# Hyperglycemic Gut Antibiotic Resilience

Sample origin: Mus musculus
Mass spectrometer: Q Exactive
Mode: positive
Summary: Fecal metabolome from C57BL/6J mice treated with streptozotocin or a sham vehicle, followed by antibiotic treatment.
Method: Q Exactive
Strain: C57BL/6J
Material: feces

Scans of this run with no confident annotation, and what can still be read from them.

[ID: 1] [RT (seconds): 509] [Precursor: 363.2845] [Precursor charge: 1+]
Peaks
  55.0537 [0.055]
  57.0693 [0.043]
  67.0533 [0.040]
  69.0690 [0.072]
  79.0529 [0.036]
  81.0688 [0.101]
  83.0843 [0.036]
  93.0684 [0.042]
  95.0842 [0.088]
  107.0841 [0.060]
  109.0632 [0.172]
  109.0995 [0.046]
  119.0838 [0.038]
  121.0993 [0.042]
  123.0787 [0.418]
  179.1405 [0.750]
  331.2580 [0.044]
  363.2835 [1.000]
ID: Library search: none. Formula: undetermined. By mass alone: 57.0693 C4H9+, 55.0537 C4H7+.

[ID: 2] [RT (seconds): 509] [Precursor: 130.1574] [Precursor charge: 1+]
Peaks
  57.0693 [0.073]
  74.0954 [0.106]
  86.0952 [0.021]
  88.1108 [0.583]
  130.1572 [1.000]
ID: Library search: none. Formula: undetermined. Losses from the precursor: C3H6 to 88.1108, C4H8 to 74.0954. By mass alone: 57.0693 C4H9+.

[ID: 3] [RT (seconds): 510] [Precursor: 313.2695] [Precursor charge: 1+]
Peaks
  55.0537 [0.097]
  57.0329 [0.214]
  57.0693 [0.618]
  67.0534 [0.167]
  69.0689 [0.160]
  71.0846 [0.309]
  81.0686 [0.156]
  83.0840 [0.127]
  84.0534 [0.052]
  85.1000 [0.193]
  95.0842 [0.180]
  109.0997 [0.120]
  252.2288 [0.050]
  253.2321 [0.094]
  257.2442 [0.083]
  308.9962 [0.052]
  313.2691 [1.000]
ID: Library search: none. Formula: undetermined. By mass alone: 57.0693 C4H9+, 57.0329 C3H5O+, 55.0537 C4H7+.

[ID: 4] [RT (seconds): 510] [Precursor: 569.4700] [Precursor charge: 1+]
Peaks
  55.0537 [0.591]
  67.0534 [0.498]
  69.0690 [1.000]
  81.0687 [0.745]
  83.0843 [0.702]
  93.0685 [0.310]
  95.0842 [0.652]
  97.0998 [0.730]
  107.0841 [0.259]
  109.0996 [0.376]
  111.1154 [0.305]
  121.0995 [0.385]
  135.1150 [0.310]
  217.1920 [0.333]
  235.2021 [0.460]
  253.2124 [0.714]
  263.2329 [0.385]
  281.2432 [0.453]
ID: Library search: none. Formula: undetermined. By mass alone: 55.0537 C4H7+.

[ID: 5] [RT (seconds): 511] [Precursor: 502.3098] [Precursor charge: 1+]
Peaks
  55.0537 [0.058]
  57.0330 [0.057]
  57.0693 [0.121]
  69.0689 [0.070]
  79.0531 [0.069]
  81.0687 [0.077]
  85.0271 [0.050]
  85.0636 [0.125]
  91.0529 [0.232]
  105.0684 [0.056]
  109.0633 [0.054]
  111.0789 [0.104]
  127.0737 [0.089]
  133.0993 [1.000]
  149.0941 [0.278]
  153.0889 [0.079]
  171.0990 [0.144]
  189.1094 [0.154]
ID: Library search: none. Formula: undetermined. By mass alone: 57.0693 C4H9+, 57.0330 C3H5O+, 55.0537 C4H7+.

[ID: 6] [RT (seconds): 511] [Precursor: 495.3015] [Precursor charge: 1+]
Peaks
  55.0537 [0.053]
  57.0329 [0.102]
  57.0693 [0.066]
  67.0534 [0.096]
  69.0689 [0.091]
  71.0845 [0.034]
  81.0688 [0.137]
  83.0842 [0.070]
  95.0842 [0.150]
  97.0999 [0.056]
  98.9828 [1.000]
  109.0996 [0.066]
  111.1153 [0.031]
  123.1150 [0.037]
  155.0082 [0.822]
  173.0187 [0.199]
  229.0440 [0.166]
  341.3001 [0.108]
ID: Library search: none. Formula: undetermined. By mass alone: 57.0693 C4H9+, 57.0329 C3H5O+, 55.0537 C4H7+.

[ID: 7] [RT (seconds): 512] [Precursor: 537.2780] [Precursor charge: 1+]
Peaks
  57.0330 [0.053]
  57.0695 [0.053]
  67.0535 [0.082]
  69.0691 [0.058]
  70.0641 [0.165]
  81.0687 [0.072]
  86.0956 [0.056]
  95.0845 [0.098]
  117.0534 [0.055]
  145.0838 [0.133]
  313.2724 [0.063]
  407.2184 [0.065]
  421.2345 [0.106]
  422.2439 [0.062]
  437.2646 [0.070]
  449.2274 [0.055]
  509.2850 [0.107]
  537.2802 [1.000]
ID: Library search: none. Formula: undetermined. By mass alone: 69.0691 C5H9+, 67.0535 C5H7+, 57.0695 C4H9+, 57.0330 C3H5O+.

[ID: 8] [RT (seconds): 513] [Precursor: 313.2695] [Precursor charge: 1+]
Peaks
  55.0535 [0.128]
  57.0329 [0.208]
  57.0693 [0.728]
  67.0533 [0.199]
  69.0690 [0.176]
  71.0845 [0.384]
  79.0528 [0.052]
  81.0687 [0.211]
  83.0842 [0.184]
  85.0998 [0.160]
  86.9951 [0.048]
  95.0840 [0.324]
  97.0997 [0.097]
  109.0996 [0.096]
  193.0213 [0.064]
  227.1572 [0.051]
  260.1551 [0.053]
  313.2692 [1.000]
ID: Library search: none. Formula: undetermined. By mass alone: 57.0693 C4H9+, 57.0329 C3H5O+, 55.0535 C4H7+.

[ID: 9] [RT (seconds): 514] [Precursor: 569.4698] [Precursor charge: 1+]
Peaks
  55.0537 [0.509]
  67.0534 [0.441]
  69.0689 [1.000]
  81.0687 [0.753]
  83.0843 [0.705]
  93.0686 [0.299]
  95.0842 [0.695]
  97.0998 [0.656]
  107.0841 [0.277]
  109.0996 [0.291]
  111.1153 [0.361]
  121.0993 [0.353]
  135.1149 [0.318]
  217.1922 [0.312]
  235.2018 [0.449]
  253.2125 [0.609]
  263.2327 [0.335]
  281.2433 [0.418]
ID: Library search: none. Formula: undetermined. By mass alone: 55.0537 C4H7+.

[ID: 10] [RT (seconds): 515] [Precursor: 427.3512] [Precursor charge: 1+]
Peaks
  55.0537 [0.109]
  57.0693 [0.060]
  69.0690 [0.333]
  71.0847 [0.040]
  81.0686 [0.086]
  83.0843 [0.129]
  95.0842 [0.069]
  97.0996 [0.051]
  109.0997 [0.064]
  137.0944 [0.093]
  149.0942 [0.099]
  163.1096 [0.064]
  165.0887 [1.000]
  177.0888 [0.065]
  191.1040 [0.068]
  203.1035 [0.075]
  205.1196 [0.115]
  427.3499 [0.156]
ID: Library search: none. Formula: undetermined. By mass alone: 57.0693 C4H9+, 55.0537 C4H7+.

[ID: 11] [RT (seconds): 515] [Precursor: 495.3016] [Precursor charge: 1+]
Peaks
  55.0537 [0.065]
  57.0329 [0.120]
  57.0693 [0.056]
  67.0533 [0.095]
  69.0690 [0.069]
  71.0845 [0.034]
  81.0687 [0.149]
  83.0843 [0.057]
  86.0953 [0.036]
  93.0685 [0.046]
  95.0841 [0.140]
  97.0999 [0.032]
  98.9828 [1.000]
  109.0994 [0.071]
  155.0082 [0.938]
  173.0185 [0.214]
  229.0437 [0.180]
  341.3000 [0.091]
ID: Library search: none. Formula: undetermined. By mass alone: 57.0693 C4H9+, 57.0329 C3H5O+, 55.0537 C4H7+.

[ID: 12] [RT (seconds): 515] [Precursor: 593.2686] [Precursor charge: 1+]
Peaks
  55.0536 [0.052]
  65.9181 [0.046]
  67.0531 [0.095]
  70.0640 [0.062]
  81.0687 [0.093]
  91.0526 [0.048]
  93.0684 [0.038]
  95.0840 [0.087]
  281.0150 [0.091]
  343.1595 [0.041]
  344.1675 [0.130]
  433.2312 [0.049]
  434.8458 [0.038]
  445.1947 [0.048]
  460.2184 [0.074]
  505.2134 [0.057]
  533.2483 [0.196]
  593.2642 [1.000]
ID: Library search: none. Formula: undetermined. Losses from the precursor: C2H4O2 to 533.2483. By mass alone: 55.0536 C4H7+.

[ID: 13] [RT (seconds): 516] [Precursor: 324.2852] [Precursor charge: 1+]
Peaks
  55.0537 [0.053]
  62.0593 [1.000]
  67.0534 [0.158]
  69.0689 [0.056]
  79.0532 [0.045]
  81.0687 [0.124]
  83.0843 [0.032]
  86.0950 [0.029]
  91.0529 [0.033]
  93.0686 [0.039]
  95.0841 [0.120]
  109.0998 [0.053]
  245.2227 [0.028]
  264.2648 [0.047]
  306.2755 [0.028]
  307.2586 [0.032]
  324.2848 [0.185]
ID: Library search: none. Formula: undetermined. By mass alone: 62.0593 C2H8NO+, 55.0537 C4H7+.

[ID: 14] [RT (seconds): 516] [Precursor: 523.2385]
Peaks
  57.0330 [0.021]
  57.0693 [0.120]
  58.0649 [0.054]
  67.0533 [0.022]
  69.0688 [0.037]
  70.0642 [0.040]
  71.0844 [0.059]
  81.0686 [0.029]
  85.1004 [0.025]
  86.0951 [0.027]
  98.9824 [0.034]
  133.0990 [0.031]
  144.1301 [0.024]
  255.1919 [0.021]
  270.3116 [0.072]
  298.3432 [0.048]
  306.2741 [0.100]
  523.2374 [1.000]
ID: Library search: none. Formula: undetermined. By mass alone: 58.0649 C3H8N+, 57.0693 C4H9+, 57.0330 C3H5O+.

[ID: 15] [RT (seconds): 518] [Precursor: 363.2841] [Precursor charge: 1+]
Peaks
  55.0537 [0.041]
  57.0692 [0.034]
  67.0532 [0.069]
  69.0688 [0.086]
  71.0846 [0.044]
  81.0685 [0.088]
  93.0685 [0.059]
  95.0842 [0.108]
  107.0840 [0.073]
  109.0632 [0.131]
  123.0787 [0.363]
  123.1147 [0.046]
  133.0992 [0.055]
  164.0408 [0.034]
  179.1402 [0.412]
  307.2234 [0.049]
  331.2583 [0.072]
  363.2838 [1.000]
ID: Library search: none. Formula: undetermined. Losses from the precursor: CH4O to 331.2583. By mass alone: 57.0692 C4H9+, 55.0537 C4H7+.

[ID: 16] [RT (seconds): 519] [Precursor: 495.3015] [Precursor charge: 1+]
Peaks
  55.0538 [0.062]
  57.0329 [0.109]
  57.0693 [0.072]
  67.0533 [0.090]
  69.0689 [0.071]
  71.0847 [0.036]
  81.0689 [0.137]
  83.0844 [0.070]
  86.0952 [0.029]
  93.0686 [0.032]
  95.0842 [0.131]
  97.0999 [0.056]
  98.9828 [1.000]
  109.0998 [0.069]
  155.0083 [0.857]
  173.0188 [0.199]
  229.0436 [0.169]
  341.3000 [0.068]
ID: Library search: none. Formula: undetermined. By mass alone: 57.0693 C4H9+, 57.0329 C3H5O+, 55.0538 C4H7+.

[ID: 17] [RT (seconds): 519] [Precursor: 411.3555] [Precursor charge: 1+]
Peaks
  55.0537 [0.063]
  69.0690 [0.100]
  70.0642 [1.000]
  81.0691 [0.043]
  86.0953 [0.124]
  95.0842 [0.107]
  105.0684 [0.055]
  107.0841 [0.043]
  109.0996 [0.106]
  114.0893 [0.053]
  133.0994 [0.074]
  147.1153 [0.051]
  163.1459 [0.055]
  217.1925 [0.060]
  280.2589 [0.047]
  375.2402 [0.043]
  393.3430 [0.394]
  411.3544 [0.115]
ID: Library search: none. Formula: undetermined. Losses from the precursor: H2O to 393.3430. By mass alone: 55.0537 C4H7+.

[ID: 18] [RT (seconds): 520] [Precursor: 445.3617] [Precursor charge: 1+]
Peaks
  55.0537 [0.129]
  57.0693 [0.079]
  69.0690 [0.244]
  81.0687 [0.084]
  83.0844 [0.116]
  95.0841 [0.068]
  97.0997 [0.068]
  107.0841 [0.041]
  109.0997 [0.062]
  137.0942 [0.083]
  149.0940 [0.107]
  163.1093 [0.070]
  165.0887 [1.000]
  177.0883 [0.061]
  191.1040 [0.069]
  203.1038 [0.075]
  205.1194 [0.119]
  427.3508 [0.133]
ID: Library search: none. Formula: undetermined. Losses from the precursor: H2O to 427.3508. By mass alone: 57.0693 C4H9+, 55.0537 C4H7+.

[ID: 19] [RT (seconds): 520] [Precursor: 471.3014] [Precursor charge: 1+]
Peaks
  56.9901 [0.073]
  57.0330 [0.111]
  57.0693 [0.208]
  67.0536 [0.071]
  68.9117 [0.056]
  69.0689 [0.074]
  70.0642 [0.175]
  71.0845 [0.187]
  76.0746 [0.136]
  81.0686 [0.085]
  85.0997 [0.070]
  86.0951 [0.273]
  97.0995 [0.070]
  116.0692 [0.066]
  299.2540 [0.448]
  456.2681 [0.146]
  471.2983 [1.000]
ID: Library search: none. Formula: undetermined. By mass alone: 67.0536 C5H7+, 57.0693 C4H9+, 57.0330 C3H5O+.

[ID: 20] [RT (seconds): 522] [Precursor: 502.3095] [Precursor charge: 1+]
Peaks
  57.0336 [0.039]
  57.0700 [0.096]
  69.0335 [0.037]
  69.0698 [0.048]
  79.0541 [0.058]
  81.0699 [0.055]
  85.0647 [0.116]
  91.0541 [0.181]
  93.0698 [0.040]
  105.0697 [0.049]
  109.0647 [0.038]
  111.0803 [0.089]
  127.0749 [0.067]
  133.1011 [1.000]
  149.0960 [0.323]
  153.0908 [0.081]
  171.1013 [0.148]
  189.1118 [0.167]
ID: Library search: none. Candidate ion formulas, none certain: C29H45NO4P+ 0.18. By mass alone: 149.0960 C10H13O+, 133.1011 C10H13+, 111.0803 C7H11O+, 91.0541 C7H7+, 85.0647 C5H9O+, 81.0699 C6H9+, 79.0541 C6H7+, 57.0700 C4H9+. Possible markers: 91.0541 (benzyl or tropylium).

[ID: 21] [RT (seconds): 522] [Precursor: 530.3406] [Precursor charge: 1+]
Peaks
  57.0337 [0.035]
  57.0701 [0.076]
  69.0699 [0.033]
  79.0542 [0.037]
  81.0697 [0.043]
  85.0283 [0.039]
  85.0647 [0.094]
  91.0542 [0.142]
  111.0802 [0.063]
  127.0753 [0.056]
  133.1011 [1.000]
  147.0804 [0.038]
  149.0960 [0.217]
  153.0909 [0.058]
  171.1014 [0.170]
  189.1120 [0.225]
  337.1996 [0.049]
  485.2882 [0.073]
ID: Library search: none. Candidate ion formulas, none certain: C31H49NO4P+ 0.21. By mass alone: 149.0960 C10H13O+, 133.1011 C10H13+, 127.0753 C7H11O2+, 91.0542 C7H7+, 85.0647 C5H9O+, 57.0701 C4H9+.

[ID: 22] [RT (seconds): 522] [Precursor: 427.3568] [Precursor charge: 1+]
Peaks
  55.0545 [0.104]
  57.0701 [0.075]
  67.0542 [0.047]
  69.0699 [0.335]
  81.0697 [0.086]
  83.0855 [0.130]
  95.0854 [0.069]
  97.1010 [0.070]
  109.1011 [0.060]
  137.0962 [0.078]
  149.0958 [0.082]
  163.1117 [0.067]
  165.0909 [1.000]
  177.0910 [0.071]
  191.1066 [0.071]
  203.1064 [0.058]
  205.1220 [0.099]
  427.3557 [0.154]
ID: Likely formula C29H46O2 ([M+H]+, ion C29H47O2+). Confidence 0.85.
Candidates for C29H46O2 [M+H]+, with the chance of each: CC(C)=CCCC(C)=CCCC(C)CCCC1(C)CCc2c(C)c(O)c(C)c(C)c2O1: 0.49; something else: 0.51
Peak assignments: m/z 55.0545 C4H7+; m/z 57.0701 C4H9+; m/z 67.0542 C5H7+; m/z 69.0699 C5H9+; m/z 81.0697 C6H9+; m/z 83.0855 C6H11+; m/z 95.0854 C7H11+; m/z 97.1010 C7H13+; m/z 109.1011 C8H13+; m/z 137.0962 C9H13O+; m/z 149.0958 C10H13O+; m/z 163.1117 C11H15O+; m/z 165.0909 C10H13O2+; m/z 177.0910 C11H13O2+; m/z 191.1066 C12H15O2+; m/z 203.1064 C13H15O2+; m/z 205.1220 C13H17O2+; m/z 427.3557 C29H47O2+ precursor

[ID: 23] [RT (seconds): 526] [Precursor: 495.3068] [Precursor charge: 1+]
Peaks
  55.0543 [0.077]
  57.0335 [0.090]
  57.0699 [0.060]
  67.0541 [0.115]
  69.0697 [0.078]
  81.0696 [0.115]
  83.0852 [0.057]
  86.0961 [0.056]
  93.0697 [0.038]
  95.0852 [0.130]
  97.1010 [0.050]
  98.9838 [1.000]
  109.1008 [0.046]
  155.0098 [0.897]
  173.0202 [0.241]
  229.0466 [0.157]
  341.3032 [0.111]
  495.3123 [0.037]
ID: Likely formula C24H47O8P ([M+H]+, ion C24H48O8P+). Confidence 0.98.
Peak assignments: m/z 55.0543 C4H7+; m/z 57.0335 C3H5O+; m/z 57.0699 C4H9+; m/z 67.0541 C5H7+; m/z 69.0697 C5H9+; m/z 81.0696 C6H9+; m/z 83.0852 C6H11+; m/z 95.0852 C7H11+; m/z 97.1010 C7H13+; m/z 98.9838 H4O4P+; m/z 109.1008 C8H13+; m/z 155.0098 C3H8O5P+; m/z 173.0202 C3H10O6P+; m/z 229.0466 C6H14O7P+; m/z 495.3123 C24H48O8P+ precursor

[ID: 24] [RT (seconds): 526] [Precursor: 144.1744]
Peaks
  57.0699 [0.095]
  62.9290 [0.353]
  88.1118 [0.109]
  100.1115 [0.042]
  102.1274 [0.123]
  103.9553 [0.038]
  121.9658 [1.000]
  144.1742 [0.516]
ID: Tentative composition C9H22N+. Much of the strong signal is not assigned to this ion.

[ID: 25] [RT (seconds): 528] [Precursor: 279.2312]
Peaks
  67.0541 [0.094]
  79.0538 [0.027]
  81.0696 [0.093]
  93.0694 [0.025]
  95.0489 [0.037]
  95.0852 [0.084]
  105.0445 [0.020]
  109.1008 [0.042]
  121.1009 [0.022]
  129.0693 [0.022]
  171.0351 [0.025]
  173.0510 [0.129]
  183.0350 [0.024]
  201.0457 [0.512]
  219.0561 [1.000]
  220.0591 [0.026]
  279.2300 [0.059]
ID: The ion is C18H31O2+. Possibly formed in the source.
